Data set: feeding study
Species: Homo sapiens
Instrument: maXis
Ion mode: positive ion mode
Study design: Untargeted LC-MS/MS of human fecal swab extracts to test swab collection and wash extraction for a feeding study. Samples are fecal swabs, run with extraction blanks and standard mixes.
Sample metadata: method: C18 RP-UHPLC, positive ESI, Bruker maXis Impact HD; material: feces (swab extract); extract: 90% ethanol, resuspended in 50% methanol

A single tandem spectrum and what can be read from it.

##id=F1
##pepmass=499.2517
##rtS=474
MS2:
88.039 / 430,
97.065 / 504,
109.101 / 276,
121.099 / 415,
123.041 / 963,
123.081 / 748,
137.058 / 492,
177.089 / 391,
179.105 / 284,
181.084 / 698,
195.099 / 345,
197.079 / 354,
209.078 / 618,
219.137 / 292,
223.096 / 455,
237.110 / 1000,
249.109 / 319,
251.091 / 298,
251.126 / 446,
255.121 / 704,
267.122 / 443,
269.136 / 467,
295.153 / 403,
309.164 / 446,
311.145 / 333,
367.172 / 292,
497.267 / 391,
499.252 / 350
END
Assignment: Fragments with one fitting formula: 109.101 C8H13+, 88.039 C3H6NO2+.
